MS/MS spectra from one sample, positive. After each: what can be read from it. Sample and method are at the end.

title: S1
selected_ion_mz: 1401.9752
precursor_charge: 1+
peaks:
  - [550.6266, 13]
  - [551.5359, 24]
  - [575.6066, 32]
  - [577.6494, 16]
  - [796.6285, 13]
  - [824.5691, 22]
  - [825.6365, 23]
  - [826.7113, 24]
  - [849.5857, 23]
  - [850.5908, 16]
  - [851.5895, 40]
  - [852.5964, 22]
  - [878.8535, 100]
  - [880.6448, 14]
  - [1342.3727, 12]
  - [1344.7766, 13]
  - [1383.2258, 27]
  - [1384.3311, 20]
Ion formula probably C77H143O17P2+. Another ion of the same compound would help confirm this. Much of the strong signal is not assigned to this ion. Retention time: 3937 s.

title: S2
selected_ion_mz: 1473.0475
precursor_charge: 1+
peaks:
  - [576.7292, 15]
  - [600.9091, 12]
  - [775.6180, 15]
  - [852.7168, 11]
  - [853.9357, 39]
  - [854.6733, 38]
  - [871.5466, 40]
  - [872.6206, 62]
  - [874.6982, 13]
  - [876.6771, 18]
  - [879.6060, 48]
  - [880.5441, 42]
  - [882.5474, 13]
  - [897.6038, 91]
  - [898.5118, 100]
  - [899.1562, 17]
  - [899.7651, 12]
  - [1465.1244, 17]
Ion formula probably C81H152NO17P2+. A better scan would help confirm this. Much of the strong signal is not assigned to this ion. Retention time: 4018 s.

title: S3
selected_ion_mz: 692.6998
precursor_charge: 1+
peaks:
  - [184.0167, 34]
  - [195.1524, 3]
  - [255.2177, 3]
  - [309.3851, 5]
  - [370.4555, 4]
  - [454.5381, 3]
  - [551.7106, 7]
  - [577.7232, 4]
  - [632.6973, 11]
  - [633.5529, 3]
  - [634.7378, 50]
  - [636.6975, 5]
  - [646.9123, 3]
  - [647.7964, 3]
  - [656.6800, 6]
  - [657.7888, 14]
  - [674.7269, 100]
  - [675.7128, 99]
Likely inorganic or metal-containing ion. (p = 0.65). Retention time: 3936 s.

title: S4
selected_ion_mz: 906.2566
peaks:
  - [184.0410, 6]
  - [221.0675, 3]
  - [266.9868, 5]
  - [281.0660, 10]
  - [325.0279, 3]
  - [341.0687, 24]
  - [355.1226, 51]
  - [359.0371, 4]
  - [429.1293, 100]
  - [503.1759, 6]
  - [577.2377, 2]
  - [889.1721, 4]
Likely siloxane background ion. A better scan would help confirm this. (p = 0.93). Retention time: 3981 s.

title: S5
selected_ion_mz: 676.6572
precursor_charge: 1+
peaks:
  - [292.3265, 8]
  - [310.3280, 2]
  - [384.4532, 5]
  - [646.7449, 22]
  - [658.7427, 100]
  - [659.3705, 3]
The ion is C44H86NO3+. A better scan would help confirm this. Much of the strong signal is not assigned to this ion. Retention time: 3971 s.

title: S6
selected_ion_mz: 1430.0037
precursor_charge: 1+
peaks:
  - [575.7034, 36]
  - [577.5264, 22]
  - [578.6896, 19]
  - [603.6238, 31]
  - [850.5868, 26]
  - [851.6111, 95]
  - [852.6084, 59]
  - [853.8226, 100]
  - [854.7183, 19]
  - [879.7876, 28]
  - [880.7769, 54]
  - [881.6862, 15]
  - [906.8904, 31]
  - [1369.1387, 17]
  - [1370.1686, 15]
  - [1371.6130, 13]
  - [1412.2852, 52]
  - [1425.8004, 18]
Ion formula probably C79H147O17P2+. Another ion of the same compound would help confirm this. Much of the strong signal is not assigned to this ion. Retention time: 4016 s.

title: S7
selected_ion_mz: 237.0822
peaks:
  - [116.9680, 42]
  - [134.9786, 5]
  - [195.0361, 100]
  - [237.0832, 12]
Probably not a sample metabolite as such: calcium adduct ion, CaC8H21O3S+. (p = 0.93). Retention time: 4006 s.

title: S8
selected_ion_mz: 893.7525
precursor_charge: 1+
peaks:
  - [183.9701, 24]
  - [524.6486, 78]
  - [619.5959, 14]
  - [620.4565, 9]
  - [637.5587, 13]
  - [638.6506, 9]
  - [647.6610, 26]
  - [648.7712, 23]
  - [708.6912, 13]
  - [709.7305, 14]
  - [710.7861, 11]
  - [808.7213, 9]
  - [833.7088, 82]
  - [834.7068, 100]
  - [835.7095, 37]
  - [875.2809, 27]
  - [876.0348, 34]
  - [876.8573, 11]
Ion formula probably C53H101N2O8+. Another ion of the same compound would help confirm this. Retention time: 4020 s.

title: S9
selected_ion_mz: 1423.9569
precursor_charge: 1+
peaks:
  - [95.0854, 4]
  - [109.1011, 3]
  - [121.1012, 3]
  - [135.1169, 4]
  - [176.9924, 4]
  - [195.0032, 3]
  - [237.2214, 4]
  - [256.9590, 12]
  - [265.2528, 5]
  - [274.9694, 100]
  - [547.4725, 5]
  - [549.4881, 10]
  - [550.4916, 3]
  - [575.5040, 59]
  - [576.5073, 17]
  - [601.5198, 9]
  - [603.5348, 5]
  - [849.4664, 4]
Tentatively the lipid CL 68:4 (C77H142O17P2, [M+Na]+). (p = 0.52). Retention time: 3942 s.
Fragment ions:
  274.9694: C3H10NaO9P2+
  265.2528: C18H33O+
  256.9590: C3H8NaO8P2+
  176.9924: C3H7NaO5P+
  95.0854: C7H11+

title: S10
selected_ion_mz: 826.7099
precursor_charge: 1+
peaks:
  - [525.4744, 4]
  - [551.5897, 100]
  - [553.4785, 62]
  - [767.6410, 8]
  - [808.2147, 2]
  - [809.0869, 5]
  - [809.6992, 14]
The ion is C49H96NO8+. A better scan would help confirm this. Retention time: 4013 s.

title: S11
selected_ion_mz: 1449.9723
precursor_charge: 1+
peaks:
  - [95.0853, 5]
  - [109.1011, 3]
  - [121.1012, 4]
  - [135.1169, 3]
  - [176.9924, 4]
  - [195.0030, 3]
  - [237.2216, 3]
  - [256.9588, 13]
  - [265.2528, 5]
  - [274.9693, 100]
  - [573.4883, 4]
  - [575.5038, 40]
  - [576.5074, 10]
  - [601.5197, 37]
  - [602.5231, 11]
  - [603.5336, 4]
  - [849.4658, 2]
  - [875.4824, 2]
Ion formula probably C79H144NaO17P2+. (p = 0.64). Retention time: 3945 s.
Fragment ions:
  274.9693: C3H10NaO9P2+
  265.2528: C18H33O+
  256.9588: C3H8NaO8P2+
  176.9924: C3H7NaO5P+
  95.0853: C7H11+

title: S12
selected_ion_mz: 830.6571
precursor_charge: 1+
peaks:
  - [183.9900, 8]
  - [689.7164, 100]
Ion formula probably C47H93NO8P+. A better scan would help confirm this. Much of the strong signal is not assigned to this ion. Retention time: 3943 s.

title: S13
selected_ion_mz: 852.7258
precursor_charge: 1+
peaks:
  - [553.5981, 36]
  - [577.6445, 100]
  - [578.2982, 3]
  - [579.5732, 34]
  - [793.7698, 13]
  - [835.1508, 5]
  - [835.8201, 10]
Ion formula probably C51H98NO8+. A better scan would help confirm this. Retention time: 4018 s.

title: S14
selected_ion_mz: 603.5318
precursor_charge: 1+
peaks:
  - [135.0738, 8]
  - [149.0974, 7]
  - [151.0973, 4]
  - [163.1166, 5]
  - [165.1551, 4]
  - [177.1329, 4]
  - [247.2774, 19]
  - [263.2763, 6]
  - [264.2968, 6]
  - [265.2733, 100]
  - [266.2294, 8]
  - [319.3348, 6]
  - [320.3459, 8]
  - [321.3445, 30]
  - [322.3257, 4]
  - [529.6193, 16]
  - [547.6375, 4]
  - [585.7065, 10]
The ion is C39H71O4+. A better scan would help confirm this. Retention time: 3999 s.

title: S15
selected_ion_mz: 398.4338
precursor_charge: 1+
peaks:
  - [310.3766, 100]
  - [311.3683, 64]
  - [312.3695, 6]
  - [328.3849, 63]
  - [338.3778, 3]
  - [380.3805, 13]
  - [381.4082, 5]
Ion formula probably C26H56NO+. Much of the strong signal is not assigned to this ion. Retention time: 3990 s.

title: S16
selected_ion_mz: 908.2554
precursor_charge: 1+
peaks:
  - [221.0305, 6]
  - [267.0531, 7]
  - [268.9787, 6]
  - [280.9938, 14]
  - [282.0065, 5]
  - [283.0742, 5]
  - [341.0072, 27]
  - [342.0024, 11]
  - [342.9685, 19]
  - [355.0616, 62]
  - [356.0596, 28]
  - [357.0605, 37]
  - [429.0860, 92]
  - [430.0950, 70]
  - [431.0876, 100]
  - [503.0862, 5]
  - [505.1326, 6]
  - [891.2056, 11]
Likely siloxane background ion. A better scan would help confirm this. (p = 0.93). Retention time: 3993 s.

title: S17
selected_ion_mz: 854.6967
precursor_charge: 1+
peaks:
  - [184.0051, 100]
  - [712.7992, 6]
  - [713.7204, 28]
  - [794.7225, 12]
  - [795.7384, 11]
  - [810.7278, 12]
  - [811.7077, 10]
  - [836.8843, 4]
Ion formula probably C50H97NO7P+. A better scan would help confirm this. Much of the strong signal is not assigned to this ion. Retention time: 3941 s.

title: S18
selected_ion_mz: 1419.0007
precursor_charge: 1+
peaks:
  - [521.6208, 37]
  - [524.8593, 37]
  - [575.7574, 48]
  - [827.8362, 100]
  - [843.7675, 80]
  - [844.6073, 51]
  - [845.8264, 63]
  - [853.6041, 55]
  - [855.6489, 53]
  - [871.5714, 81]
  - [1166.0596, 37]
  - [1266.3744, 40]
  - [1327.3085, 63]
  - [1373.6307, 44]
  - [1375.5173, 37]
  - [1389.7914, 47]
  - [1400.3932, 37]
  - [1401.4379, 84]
Ion formula probably C77H146NO17P2+. A better scan would help confirm this. Much of the strong signal is not assigned to this ion. Retention time: 3949 s.

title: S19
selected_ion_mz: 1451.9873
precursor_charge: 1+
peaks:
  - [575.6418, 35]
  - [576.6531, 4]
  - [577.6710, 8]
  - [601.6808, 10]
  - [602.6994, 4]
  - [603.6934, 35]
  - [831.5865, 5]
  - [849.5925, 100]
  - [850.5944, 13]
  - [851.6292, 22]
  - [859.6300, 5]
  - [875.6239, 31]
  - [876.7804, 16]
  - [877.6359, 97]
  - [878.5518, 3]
Ion formula probably C79H146NaO17P2+. A better scan would help confirm this. Much of the strong signal is not assigned to this ion. Retention time: 3994 s.

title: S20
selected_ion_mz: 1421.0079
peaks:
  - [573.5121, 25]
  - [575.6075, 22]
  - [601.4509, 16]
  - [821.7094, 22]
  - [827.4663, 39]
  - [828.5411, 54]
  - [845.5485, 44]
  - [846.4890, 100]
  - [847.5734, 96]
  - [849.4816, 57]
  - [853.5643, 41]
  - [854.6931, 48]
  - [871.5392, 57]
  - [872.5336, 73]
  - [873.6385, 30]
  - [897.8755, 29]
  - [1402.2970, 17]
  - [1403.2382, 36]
Ion formula probably C77H146NO17P2+. What was isolated is the M+2 isotope of that ion. Retention time: 3941 s.

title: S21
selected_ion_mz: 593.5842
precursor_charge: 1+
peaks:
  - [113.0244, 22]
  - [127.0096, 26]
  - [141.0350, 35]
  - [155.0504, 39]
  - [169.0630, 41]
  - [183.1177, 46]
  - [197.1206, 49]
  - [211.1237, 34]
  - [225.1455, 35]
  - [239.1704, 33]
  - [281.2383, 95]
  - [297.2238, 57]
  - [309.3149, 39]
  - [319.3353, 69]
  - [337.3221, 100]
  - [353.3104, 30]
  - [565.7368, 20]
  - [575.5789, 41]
Ion formula probably C39H77O3+. Retention time: 4009 s.

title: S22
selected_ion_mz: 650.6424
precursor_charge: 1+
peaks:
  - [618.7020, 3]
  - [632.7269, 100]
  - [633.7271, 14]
Ion formula probably C42H84NO3+. Retention time: 3938 s.

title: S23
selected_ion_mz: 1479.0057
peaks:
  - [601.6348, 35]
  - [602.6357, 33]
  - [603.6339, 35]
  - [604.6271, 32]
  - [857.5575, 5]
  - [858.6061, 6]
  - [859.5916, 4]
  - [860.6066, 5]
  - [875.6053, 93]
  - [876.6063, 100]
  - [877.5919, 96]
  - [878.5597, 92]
Ion formula probably C81H148NaO17P2+. What was isolated is the M+1 isotope of that ion. Retention time: 3998 s.

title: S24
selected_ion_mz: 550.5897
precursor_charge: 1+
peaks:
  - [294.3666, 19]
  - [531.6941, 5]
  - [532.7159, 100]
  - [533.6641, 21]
The ion is C37H76NO+. A better scan would help confirm this. Retention time: 3984 s.

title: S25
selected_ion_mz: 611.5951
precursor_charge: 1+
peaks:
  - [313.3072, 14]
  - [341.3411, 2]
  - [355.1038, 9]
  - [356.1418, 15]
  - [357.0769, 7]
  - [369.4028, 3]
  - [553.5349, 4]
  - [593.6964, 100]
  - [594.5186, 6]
Ion formula probably C39H79O4+. A better scan would help confirm this. Retention time: 4012 s.

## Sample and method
Organism: Homo sapiens
Mass spectrometer: LTQ Orbitrap Velos
Study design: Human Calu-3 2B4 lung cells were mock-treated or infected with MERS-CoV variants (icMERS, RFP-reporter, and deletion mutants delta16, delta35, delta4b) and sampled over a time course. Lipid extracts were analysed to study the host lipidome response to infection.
Method: lipidomics, positive mode
Time: 0 hours
Treatment: icMERS-CoV infection
Material: Calu-3 2B4 cells
Title: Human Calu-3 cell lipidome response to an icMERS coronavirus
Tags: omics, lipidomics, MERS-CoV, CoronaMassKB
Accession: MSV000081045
